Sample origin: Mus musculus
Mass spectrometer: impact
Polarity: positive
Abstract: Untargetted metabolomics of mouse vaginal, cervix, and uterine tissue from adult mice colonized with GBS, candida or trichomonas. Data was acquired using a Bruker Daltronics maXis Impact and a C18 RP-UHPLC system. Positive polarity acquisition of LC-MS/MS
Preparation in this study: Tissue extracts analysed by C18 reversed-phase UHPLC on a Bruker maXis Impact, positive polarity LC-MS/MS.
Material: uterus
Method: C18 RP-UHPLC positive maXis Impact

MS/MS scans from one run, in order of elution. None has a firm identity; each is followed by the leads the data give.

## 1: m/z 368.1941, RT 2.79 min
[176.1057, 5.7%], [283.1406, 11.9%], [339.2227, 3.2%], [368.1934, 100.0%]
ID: Ion formula probably C19H27N3NaO3+.
Peaks:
- m/z 176.1057 C11H14NO+
- m/z 283.1406 C15H20N2NaO2+ (loss of C4H7NO)
- m/z 368.1934 precursor

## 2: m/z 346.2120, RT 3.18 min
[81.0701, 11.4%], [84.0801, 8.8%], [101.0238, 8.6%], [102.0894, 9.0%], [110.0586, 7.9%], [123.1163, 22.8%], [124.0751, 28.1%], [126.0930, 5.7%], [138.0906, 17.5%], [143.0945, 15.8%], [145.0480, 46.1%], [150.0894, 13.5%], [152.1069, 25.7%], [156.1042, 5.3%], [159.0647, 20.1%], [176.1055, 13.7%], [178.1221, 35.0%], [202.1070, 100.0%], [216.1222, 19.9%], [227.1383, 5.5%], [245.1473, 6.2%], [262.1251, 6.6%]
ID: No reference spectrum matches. No formula scored well. Low-mass fragments fit 152.1069 C9H14NO+, 123.1163 C9H15+, 101.0238 C4H5O3+, 84.0801 C5H10N+, 81.0701 C6H9+.

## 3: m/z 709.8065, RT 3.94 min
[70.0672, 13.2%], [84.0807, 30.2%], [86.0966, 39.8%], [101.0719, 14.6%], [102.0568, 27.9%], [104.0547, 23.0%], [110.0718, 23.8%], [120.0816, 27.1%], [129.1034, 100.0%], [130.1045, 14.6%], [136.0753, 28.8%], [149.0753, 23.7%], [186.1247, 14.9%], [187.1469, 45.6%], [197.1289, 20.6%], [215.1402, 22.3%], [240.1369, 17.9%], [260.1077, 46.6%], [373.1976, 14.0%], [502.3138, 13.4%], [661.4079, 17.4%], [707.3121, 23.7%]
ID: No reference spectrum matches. No formula scored well. Low-mass fragments fit 86.0966 C5H12N+, 84.0807 C5H10N+. Often a marker: 86.0966 (leucine or isoleucine immonium), 84.0807 (lysine or pipecolate immonium); isomers are possible.

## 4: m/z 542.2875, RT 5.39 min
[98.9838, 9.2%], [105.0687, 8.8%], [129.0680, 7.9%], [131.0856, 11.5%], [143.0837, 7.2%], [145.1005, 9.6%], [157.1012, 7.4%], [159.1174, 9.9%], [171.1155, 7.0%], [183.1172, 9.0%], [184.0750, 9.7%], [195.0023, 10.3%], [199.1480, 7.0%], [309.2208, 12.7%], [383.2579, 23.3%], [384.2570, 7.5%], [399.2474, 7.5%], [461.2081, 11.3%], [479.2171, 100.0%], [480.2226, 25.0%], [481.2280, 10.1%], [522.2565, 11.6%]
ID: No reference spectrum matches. No formula scored well. Low-mass fragments fit 159.1174 C12H15+, 157.1012 C12H13+, 145.1005 C11H13+, 131.0856 C10H11+.

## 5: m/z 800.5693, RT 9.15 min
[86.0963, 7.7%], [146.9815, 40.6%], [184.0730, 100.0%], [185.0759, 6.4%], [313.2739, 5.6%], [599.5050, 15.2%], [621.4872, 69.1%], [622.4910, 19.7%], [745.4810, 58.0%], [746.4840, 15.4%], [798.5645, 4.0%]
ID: A weak lead: PC 36:4;O, C44H80NO9P, [M+H]+. What was isolated is the M+2 isotope of that ion.

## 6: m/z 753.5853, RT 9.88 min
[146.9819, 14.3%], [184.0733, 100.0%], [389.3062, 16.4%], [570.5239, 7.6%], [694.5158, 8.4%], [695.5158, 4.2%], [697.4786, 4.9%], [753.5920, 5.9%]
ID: Ion formula probably C41H83N2NaO6P+.
Peaks:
- m/z 146.9819 C2H5NaO4P+
- m/z 694.5158 C38H74NNaO6P+ (loss of C3H9N)
- m/z 753.5920 precursor

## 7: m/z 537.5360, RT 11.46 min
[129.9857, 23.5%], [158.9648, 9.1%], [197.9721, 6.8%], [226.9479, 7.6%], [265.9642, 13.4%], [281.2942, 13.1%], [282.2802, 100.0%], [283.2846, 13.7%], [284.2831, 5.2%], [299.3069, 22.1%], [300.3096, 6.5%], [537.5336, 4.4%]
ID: Ion formula probably C34H69N2O2+. This spectrum alone may not be enough to confirm it.
Possible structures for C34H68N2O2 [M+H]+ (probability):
- N-[2-(hexadecanoylamino)ethyl]hexadecanamide, CCCCCCCCCCCCCCCC(=O)NCCNC(=O)CCCCCCCCCCCCCCC 0.48
- something else 0.52
Peaks:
- m/z 281.2942 C18H37N2+
- m/z 282.2802 C18H36NO+
- m/z 537.5336 precursor
